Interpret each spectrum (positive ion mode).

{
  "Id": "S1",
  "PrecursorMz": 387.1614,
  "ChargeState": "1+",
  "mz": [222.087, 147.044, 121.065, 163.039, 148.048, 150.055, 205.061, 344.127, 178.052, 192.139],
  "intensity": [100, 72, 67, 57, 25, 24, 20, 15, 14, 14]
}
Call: Not annotated. Observed at 2.2 min.

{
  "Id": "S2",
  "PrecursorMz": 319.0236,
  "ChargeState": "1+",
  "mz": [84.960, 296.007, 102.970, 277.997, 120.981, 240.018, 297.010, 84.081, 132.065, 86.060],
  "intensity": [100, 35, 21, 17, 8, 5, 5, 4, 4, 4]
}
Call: Likely calcium adduct ion: CaC12H11N2O6+. Estimated probability 0.58. Observed at 2.2 min.

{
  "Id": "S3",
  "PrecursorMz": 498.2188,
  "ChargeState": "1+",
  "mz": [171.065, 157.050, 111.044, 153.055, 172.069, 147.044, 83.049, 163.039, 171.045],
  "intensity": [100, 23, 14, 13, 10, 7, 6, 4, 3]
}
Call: Likely formula C20H32O13 ([M+NH4]+, ion C20H36NO13+). Estimated probability 0.83. Observed at 1.9 min.
Assigned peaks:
  171.065 C8H11O4+
  157.050 C7H9O4+
  153.055 C8H9O3+
  147.044 C9H7O2+
  111.044 C6H7O2+
  83.049 C5H7O+

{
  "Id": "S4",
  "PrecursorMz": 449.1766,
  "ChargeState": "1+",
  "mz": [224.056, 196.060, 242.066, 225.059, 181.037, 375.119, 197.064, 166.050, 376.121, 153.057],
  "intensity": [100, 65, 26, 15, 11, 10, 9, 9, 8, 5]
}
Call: Likely formula C18H25NO11 ([M+NH4]+, ion C18H29N2O11+). Estimated probability 0.73. Observed at 2.0 min.
Assigned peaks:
  242.066 C10H12NO6+
  224.056 C10H10NO5+
  196.060 C9H10NO4+
  181.037 C8H7NO4+•
  166.050 C8H8NO3+

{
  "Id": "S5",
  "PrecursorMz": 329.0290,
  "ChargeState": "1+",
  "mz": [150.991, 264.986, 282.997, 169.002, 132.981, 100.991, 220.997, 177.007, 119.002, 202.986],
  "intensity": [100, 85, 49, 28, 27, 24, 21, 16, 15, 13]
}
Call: Likely calcium adduct ion: CaC10H13N2O8+. Estimated probability 0.66. Observed at 1.9 min.

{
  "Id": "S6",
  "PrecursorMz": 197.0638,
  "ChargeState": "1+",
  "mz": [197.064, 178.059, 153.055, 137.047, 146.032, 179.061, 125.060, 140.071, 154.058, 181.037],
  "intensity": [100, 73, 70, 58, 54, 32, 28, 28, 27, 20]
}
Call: Composition C9H10NO4+; not identified further. What was isolated is the M+1 isotope of that ion. Observed at 2.0 min.

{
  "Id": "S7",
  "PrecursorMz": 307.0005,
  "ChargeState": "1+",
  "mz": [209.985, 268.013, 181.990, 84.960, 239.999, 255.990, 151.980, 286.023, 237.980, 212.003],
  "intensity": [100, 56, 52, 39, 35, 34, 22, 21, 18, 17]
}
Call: Likely iron adduct ion: FeC11H11N2O5+. This scan alone may not settle the call. Estimated probability 0.82. Observed at 2.1 min.

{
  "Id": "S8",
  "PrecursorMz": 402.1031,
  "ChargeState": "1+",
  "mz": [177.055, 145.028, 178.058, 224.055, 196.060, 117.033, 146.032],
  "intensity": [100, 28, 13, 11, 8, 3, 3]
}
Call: Likely formula C16H16O11 ([M+NH4]+, ion C16H20NO11+). Estimated probability 0.86. Observed at 2.0 min.
Assigned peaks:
  224.055 C10H10NO5+ (loss of C6H10O6)
  196.060 C9H10NO4+
  177.055 C10H9O3+
  145.028 C9H5O2+
Structure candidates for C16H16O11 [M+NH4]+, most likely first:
  2-Feruloylhydroxycitric acid, COc1cc(C=CC(=O)OC(C(=O)O)C(O)(CC(=O)O)C(=O)O)ccc1O, p=0.30
  none of these, p=0.70

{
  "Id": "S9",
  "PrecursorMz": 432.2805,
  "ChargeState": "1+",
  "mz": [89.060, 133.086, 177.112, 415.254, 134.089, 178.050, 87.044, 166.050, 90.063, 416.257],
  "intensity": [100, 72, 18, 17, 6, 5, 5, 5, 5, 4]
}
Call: [M+NH4]+ of C18H38O10, probably Nonaethylene glycol, OCCOCCOCCOCCOCCOCCOCCOCCOCCO. Likely class: Organooxygen compounds. Estimated probability 0.87. Observed at 2.1 min.
Assigned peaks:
  415.254 C18H39O10+ (loss of NH3)
  178.050 C9H8NO3+
  177.112 C8H17O4+ from *CCOCCOCCOCCO
  166.050 C8H8NO3+
  133.086 C6H13O3+ from *CCOCCOCCO
  89.060 C4H9O2+ from *CCOCCO
  87.044 C4H7O2+
Structure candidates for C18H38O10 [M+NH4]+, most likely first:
  Nonaethylene glycol, OCCOCCOCCOCCOCCOCCOCCOCCOCCO, p=0.87
  none of these, p=0.13

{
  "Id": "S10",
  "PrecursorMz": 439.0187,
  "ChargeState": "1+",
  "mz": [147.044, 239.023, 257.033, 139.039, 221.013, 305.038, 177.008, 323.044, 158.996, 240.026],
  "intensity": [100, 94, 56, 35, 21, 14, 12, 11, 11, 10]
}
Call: Low-mass fragments fit 139.039 C7H7O3+. Tentative formulas, best first: C11H17N2NaO11PS+ (score 0.39, explains 100%). Observed at 1.9 min.

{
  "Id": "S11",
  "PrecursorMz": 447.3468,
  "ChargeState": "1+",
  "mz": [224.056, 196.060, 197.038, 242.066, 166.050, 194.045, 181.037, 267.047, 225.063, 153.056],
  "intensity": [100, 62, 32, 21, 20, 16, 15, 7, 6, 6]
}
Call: Best ion formula, uncertain: C28H47O4+. This scan alone may not settle the call. Some main peaks are unassigned, so the spectrum may be mixed. Observed at 2.0 min.

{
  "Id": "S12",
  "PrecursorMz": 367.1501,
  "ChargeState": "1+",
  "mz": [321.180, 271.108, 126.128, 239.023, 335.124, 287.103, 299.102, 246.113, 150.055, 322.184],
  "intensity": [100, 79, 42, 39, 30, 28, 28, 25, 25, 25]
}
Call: Likely formula C17H22N2O7 ([M+H]+, ion C17H23N2O7+). This scan alone may not settle the call. Estimated probability 0.72. Observed at 1.9 min.
Assigned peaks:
  335.124 C16H19N2O6+ (loss of CH4O)
  299.102 C16H15N2O4+ (loss of CH8O3)
  287.103 C15H15N2O4+ (loss of C2H8O3)
  271.108 C15H15N2O3+ (loss of C2H8O4)
  246.113 C14H16NO3+ (loss of C3H7NO4)
  150.055 C8H8NO2+
  126.128 C8H16N+

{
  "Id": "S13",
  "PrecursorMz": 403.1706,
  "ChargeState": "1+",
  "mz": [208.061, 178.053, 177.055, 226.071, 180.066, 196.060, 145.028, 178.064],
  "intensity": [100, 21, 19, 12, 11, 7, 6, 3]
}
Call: Likely formula C17H23NO9 ([M+NH4]+, ion C17H27N2O9+). Estimated probability 0.88. Observed at 2.0 min.
Assigned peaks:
  226.071 C10H12NO5+ (loss of C7H15NO4)
  208.061 C10H10NO4+ (loss of C7H17NO5)
  196.060 C9H10NO4+
  180.066 C9H10NO3+
  177.055 C10H9O3+
  145.028 C9H5O2+

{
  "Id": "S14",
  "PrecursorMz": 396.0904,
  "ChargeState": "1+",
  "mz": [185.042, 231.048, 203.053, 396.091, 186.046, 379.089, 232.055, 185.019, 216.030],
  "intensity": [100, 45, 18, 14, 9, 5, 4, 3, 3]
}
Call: [M+Na]+ of C15H19NO10; probably DIMBOA + O-Hex, COc1ccc2c(c1)OC(OC1OC(CO)C(O)C(O)C1O)C(=O)N2O or a near isomer. Estimated probability 0.84. Observed at 2.1 min.
Assigned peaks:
  396.091 precursor
  231.048 C7H12NaO7+ (loss of C8H7NO3)
  203.053 C6H12NaO6+ (loss of C9H7NO4)
  185.042 C6H10NaO5+
Structure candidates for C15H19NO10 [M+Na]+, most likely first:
  DIMBOA + O-Hex, COc1ccc2c(c1)OC(OC1OC(CO)C(O)C(O)C1O)C(=O)N2O, p=0.84
  none of these, p=0.16

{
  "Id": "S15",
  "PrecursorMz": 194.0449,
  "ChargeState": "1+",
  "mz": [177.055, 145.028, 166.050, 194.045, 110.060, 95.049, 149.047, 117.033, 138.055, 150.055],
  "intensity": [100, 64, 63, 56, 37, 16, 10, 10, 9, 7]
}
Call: Composition C9H8NO4+; not identified further. Observed at 2.1 min.

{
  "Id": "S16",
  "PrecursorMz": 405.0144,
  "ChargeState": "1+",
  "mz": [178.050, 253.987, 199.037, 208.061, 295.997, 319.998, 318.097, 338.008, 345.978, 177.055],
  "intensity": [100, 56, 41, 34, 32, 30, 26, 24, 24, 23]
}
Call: Likely calcium adduct ion: CaC11H15N3O9S+. Estimated probability 0.61. Observed at 1.9 min.

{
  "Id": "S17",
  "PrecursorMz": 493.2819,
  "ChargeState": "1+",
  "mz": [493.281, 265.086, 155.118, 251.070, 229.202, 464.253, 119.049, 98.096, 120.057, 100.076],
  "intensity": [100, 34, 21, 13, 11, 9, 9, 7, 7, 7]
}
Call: [M+H]+ of C28H36N4O4; a weak lead is O=C1C2c3cc(ccc3OC2c2ccc(O)cc2)C2CC(O)=NCCCN1CCCCNCCCN2 or something close to it. Likely class: 2-arylbenzofuran flavonoids. Estimated probability 0.52. Observed at 2.2 min.
Assigned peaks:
  493.281 precursor
  464.253 C27H34N3O4+ (loss of CH3N)
  265.086 C17H13O3+
  251.070 C16H11O3+
  229.202 C11H25N4O+
  155.118 C8H15N2O+
  120.057 C8H8O+•
  119.049 C8H7O+
  100.076 C5H10NO+
  98.096 C6H12N+
Structure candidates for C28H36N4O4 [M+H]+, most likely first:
  O=C1C2c3cc(ccc3OC2c2ccc(O)cc2)C2CC(O)=NCCCN1CCCCNCCCN2, p=0.35
  O=C1CC2NCCCNCCCCN(CCCN1)C(=O)C=Cc1ccc(O)c(c1)Oc1ccc2cc1, p=0.12
  O=C1CC2NCCCNCCCCN(CCCN1)C(=O)C1c3c(cccc32)OC1c1ccc(O)cc1, p=0.11
  O=C1CC2NCCCCNCCCN(CCCN1)C(=O)C1c3cc2ccc3OC1c1ccc(O)cc1, p=0.06
  none of these, p=0.36

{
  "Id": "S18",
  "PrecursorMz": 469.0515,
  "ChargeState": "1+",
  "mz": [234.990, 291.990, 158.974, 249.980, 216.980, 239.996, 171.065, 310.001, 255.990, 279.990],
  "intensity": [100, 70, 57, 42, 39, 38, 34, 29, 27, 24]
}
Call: Reads as metal adduct ion. Estimated probability 0.52. Observed at 2.0 min.

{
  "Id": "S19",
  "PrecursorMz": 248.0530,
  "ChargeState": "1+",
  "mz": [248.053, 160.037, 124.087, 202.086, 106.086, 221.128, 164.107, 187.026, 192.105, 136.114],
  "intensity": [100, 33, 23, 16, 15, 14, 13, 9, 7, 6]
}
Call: Composition C10H11NNaO5+; not identified further. This ion alone may not settle the call. Observed at 1.9 min.

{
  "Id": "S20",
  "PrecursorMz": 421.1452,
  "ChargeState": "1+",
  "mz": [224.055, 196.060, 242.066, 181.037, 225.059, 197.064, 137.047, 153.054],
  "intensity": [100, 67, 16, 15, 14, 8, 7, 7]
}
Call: [M+NH4]+ of C16H21NO11; probably COc1ccc2c(c1OC)OC(OC1OC(CO)C(O)C(O)C1O)C(=O)N2O or a near isomer. Likely class: Organooxygen compounds. Estimated probability 0.72. Observed at 2.0 min.
Assigned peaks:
  242.066 C10H12NO6+ (loss of C6H13NO5)
  224.055 C10H10NO5+ (loss of C6H15NO6)
  196.060 C9H10NO4+
  181.037 C8H7NO4+•
  153.054 C8H9O3+
Structure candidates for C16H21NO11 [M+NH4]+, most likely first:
  COc1ccc2c(c1OC)OC(OC1OC(CO)C(O)C(O)C1O)C(=O)N2O, p=0.72
  none of these, p=0.28

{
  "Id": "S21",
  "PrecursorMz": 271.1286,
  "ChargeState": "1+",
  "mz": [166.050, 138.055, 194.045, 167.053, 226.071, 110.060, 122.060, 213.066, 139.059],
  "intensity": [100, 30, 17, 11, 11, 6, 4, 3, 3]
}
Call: Best ion formula, uncertain: C12H19N2O5+. Estimated probability 0.52. Observed at 1.9 min.
Assigned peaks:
  226.071 C10H12NO5+ (loss of C2H7N)
  194.045 C9H8NO4+ (loss of C3H11NO)
  166.050 C8H8NO3+ (loss of C4H11NO2)
  138.055 C7H8NO2+ (loss of C5H11NO3)
  110.060 C6H8NO+ (loss of C6H11NO4)
Structure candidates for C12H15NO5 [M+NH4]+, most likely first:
  CCOC1Oc2cc(OC)ccc2N(OC)C1=O (in silico), p=0.11
  none of these, p=0.89

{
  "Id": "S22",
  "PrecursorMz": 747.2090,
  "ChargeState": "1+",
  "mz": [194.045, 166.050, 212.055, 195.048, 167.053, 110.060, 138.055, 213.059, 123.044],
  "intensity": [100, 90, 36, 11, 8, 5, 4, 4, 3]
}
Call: Best ion formula, uncertain: C30H39N2O20+. Likely class: Organooxygen compounds. Estimated probability 0.88. Observed at 2.0 min.
Assigned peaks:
  212.055 C9H10NO5+
  194.045 C9H8NO4+
  166.050 C8H8NO3+
  138.055 C7H8NO2+
  110.060 C6H8NO+
Structure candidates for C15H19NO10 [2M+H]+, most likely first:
  DIMBOA + O-Hex, COc1ccc2c(c1)OC(OC1OC(CO)C(O)C(O)C1O)C(=O)N2O, p=0.30
  none of these, p=0.70

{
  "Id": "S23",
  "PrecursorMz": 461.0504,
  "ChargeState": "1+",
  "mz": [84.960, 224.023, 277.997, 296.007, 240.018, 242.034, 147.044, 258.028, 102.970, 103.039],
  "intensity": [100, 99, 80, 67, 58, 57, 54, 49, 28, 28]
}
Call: Low-mass fragments fit 103.039 C4H7O3+. Observed at 2.2 min.

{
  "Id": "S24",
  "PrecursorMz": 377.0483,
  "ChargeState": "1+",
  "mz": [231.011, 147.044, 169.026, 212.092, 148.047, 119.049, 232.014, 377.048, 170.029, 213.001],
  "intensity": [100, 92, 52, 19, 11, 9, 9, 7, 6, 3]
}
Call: [M+Na]+ of C15H14O10; best candidate, uncertain: O=C(O)CC(O)(C(=O)O)C(OC(=O)C=Cc1ccc(O)cc1)C(=O)O. Estimated probability 0.61. Observed at 1.9 min.
Assigned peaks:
  377.048 precursor
  231.011 C6H8NaO8+ (loss of C9H6O2)
  169.026 C9H6NaO2+
  147.044 C9H7O2+
  119.049 C8H7O+
Structure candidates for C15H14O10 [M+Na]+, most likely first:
  O=C(O)CC(O)(C(=O)O)C(OC(=O)C=Cc1ccc(O)cc1)C(=O)O, p=0.61
  none of these, p=0.39

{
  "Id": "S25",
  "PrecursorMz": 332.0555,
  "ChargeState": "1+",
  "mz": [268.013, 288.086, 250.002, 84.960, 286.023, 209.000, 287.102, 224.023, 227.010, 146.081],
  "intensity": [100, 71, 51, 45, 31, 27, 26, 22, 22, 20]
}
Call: Reads as metal adduct ion. Estimated probability 0.58. Observed at 2.2 min.

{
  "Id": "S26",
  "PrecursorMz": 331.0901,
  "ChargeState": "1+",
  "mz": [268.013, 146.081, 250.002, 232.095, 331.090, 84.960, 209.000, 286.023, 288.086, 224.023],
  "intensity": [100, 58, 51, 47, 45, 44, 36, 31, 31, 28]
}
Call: Best ion formula, uncertain: C14H16N2NaO6+. This ion alone may not settle the call. Observed at 2.2 min.

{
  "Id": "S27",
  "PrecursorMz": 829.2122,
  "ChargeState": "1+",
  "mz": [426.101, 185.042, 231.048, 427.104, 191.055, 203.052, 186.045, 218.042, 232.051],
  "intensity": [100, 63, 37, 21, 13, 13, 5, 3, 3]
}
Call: Best ion formula, uncertain: C32H42N2NaO22+. Likely class: Organooxygen compounds. Estimated probability 0.54. Observed at 2.0 min.
Assigned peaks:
  426.101 C16H21NNaO11+
  231.048 C7H12NaO7+
  203.052 C6H12NaO6+
  191.055 C7H11O6+
  185.042 C6H10NaO5+

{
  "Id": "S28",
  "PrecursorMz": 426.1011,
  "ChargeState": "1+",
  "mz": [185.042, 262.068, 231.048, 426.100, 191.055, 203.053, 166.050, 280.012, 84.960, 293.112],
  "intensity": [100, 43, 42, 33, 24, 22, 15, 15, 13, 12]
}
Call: Likely formula C16H21NO11 ([M+Na]+, ion C16H21NNaO11+). This scan alone may not settle the call. Estimated probability 0.81. Observed at 2.1 min.
Assigned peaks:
  426.100 precursor
  262.068 C11H13NNaO5+ (loss of C5H8O6)
  231.048 C7H12NaO7+ (loss of C9H9NO4)
  203.053 C6H12NaO6+
  191.055 C7H11O6+
  185.042 C6H10NaO5+
  166.050 C8H8NO3+
Structure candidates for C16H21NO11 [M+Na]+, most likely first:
  COc1ccc2c(c1OC)OC(OC1OC(CO)C(O)C(O)C1O)C(=O)N2O, p=0.38
  COc1ccc2c(c1)OC(O)(C1(O)C(O)OC(CO)C(O)C1O)C(=O)N2OC, p=0.04
  COc1cc2c(cc1OC)N(O)C(=O)C(OC1OC(CO)C(O)C(O)C1O)O2 (in silico), p=0.03
  COc1c(CO)ccc2c1OC(OC1OC(CO)C(O)C(O)C1O)C(=O)N2O, p=0.03
  none of these, p=0.52

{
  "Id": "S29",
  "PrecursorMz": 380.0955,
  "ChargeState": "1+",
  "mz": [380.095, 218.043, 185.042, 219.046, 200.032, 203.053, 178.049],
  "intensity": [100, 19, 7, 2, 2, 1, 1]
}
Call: [M+Na]+ of C15H19NO9; probably HMBOA + O-Hex, COc1ccc2c(c1)OC(OC1OC(CO)C(O)C(O)C1O)C(=O)N2 or a near isomer. Estimated probability 0.70. Observed at 1.9 min.
Assigned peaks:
  380.095 precursor
  218.043 C9H9NNaO4+ (loss of C6H10O5)
  200.032 C9H7NNaO3+ (loss of C6H12O6)
  185.042 C6H10NaO5+ (loss of C9H9NO4)
Structure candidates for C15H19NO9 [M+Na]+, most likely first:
  HMBOA + O-Hex, COc1ccc2c(c1)OC(OC1OC(CO)C(O)C(O)C1O)C(=O)N2, p=0.70
  cyclo-dopa 5-O-glucoside, O=C(O)C1Cc2cc(OC3OC(CO)C(O)C(O)C3O)c(O)cc2N1, p=0.08
  O=C1Nc2ccc(CO)cc2OC1OC1OC(CO)C(O)C(O)C1O, p=0.03
  none of these, p=0.19

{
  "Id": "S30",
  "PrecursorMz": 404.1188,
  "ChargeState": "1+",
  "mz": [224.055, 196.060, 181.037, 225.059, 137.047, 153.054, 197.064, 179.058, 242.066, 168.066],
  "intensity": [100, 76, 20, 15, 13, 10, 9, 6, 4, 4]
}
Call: [M+H]+ of C16H21NO11; a weak lead is COc1ccc2c(c1OC)OC(OC1OC(CO)C(O)C(O)C1O)C(=O)N2O or something close to it. Likely class: Organooxygen compounds. Estimated probability 0.58. Observed at 2.0 min.
Assigned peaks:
  242.066 C10H12NO6+ (loss of C6H10O5)
  224.055 C10H10NO5+ (loss of C6H12O6)
  196.060 C9H10NO4+
  181.037 C8H7NO4+•
  153.054 C8H9O3+
  137.047 C7H7NO2+•
Structure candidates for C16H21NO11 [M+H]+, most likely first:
  COc1ccc2c(c1OC)OC(OC1OC(CO)C(O)C(O)C1O)C(=O)N2O, p=0.58
  COc1cc2c(cc1OC)N(O)C(=O)C(OC1OC(CO)C(O)C(O)C1O)O2 (in silico), p=0.03
  none of these, p=0.39

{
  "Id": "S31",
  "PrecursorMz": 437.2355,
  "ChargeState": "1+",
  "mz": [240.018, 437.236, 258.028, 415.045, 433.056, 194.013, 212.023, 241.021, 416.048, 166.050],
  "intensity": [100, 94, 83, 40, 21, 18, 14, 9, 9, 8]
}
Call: Composition C18H38NaO10+; not identified further. This ion alone may not settle the call. Observed at 2.1 min.

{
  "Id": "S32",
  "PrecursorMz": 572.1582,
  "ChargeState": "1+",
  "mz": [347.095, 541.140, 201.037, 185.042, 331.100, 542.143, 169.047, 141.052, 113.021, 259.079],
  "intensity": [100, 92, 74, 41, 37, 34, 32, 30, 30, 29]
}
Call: Best ion formula, uncertain: C22H31NNaO15+. Estimated probability 0.64. Observed at 2.1 min.
Assigned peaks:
  541.140 C21H28NNaO14+•
  347.095 C12H20NaO10+
  331.100 C12H20NaO9+
  259.079 C9H16NaO7+
  201.037 C6H10NaO6+
  185.042 C6H10NaO5+
  169.047 C6H10NaO4+
  141.052 C5H10NaO3+
  113.021 C3H6NaO3+

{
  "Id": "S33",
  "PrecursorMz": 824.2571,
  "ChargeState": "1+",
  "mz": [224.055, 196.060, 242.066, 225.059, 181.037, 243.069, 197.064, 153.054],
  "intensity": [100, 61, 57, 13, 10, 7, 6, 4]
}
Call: Best ion formula, uncertain: C32H46N3O22+. This ion alone may not settle the call. Estimated probability 0.88. Observed at 2.0 min.
Assigned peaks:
  242.066 C10H12NO6+
  224.055 C10H10NO5+
  196.060 C9H10NO4+
  153.054 C8H9O3+

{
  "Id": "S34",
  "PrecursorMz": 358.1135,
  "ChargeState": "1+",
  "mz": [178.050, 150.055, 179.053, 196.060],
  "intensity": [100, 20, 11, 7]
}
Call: [M+H]+ of C15H19NO9; probably HMBOA + O-Hex, COc1ccc2c(c1)OC(OC1OC(CO)C(O)C(O)C1O)C(=O)N2 or a near isomer. Estimated probability 0.75. Observed at 1.9 min.
Assigned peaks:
  196.060 C9H10NO4+ (loss of C6H10O5)
  178.050 C9H8NO3+ (loss of C6H12O6)
  150.055 C8H8NO2+
Structure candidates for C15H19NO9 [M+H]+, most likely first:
  HMBOA + O-Hex, COc1ccc2c(c1)OC(OC1OC(CO)C(O)C(O)C1O)C(=O)N2, p=0.75
  COc1ccc2c(c1)OC(C1OC(CO)C(O)C(O)C1O)C(=O)N2O, p=0.03
  none of these, p=0.22

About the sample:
Organism: Zea mays
MS platform: Q-Exactive
Study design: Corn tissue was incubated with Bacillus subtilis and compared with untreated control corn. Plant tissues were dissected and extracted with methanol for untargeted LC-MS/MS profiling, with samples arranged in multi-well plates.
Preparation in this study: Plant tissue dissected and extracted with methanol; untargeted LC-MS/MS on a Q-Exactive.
Extract: methanol
Material: corn plant tissue
Treatment: untreated control
Study: Corn-Bacillus Interaction V
Keywords: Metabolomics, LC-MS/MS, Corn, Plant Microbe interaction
